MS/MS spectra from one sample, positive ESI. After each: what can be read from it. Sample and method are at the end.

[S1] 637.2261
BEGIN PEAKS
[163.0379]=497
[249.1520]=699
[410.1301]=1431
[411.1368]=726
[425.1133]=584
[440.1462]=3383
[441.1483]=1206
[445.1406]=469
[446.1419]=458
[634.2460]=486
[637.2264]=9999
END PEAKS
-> Tentatively COc1ccc(C(O)C(CO)Oc2c(OC)cc(C3OCC4C(c5cc(OC)c(O)c(OC)c5)OCC34)cc2OC)cc1O or a related isomer (C32H38O12, [M+Na]+). Class: Furanoid lignans. (p = 0.52). Retention time: 4.8 min.
Fragment ions: m/z 637.2264 C32H38NaO12+ (precursor); m/z 446.1419 C19H26O12+•; m/z 440.1462 C24H24O8+•; m/z 411.1368 C21H24NaO7+; m/z 410.1301 C21H23NaO7+•; m/z 163.0379 C9H7O3+
Chance of each structure for C32H38O12 [M+Na]+: buddlenol C, COc1cc(C(O)C(CO)Oc2c(OC)cc(C3OCC4C(c5cc(OC)c(O)c(OC)c5)OCC34)cc2OC)ccc1O (30%); COc1cc(C(O)C(OC)Oc2c(OC)cc(C3OCC4C(c5cc(OC)c(O)c(OC)c5)OCC34)cc2OC)ccc1O (11%); COc1cc(C2OCC3C(c4cc(OC)c(OC(CO)C(O)c5cccc(O)c5OC)c(OC)c4)OCC23)cc(OC)c1O (7%); COc1ccc(C(O)C(CO)Oc2c(OC)cc(C3OCC4C(c5cc(OC)c(O)c(OC)c5)OCC34)cc2OC)cc1O (7%); COc1cc(C(O)C(CO)Oc2c(OC)cc(C3OC(c4cc(OC)c(O)c(OC)c4)C4COCC34)cc2OC)ccc1O (3%); none of these (42%)

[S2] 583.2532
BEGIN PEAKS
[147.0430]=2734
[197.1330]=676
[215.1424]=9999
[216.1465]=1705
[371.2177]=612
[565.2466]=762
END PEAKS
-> Tentative composition C32H39O10+. (p = 0.72). Retention time: 5.7 min.
Fragment ions: m/z 371.2177 C23H31O4+; m/z 215.1424 C15H19O+; m/z 197.1330 C15H17+; m/z 147.0430 C9H7O2+

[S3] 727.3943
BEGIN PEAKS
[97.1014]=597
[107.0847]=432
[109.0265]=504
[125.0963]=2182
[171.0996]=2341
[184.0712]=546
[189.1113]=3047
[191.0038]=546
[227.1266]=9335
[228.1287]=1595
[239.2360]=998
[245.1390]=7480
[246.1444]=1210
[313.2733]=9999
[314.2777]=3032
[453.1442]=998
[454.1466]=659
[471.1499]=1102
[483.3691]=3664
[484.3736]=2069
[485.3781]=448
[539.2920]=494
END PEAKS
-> A weak lead: SQDG 25:1;O2, C34H62O14S, [M+H]+. (p = 0.53). Retention time: 7.4 min.
Fragment ions: m/z 483.3691 C28H51O6+; m/z 471.1499 C18H31O12S+; m/z 313.2733 C19H37O3+; m/z 245.1390 C12H21O5+; m/z 239.2360 C16H31O+; m/z 227.1266 C12H19O4+; m/z 191.0038 C2H7O10+; m/z 189.1113 C9H17O4+; m/z 171.0996 C9H15O3+; m/z 125.0963 C8H13O+; m/z 107.0847 C8H11+; m/z 97.1014 C7H13+

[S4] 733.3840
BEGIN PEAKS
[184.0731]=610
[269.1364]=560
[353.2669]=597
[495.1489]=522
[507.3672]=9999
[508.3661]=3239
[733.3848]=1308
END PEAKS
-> Formula candidates: C39H57O13+ 0.09. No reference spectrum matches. Retention time: 7.8 min.

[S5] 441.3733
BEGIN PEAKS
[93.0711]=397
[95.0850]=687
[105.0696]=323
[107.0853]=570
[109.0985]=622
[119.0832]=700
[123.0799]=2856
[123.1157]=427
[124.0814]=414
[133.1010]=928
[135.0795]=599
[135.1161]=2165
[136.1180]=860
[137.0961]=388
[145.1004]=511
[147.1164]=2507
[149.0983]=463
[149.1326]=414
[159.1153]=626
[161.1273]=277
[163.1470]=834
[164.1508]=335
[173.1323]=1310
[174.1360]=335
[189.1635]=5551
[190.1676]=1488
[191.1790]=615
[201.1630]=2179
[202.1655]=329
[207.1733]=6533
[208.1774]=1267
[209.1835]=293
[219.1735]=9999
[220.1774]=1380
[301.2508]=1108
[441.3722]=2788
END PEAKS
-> Likely formula C30H48O2 ([M+H]+, ion C30H49O2+). (p = 0.81). Retention time: 8.9 min.
Fragment ions: m/z 441.3722 C30H49O2+ (precursor); m/z 301.2508 C21H33O+; m/z 219.1735 C15H23O+; m/z 207.1733 C14H23O+; m/z 201.1630 C15H21+; m/z 191.1790 C14H23+; m/z 189.1635 C14H21+; m/z 173.1323 C13H17+; m/z 163.1470 C12H19+; m/z 159.1153 C12H15+; m/z 149.1326 C11H17+; m/z 147.1164 C11H15+; m/z 145.1004 C11H13+; m/z 135.1161 C10H15+; m/z 135.0795 C9H11O+; m/z 133.1010 C10H13+; m/z 123.1157 C9H15+; m/z 123.0799 C8H11O+; m/z 107.0853 C8H11+; m/z 95.0850 C7H11+

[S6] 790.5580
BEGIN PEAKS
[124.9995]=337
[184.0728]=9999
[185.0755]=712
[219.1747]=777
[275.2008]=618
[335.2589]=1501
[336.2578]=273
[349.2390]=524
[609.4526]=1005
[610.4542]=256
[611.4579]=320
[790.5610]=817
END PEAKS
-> Likely formula C42H80NO10P ([M+H]+, ion C42H81NO10P+). Class: Glycerophospholipids. (p = 0.90). Retention time: 9.2 min.
Fragment ions: m/z 790.5610 C42H81NO10P+ (precursor); m/z 275.2008 C18H27O2+; m/z 219.1747 C15H23O+; m/z 184.0728 C5H15NO4P+

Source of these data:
Source given for the study: food metagenome
Acquired on: maXis
Material: Green tea
Method: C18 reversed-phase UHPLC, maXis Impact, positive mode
Extract: ethanol
Project: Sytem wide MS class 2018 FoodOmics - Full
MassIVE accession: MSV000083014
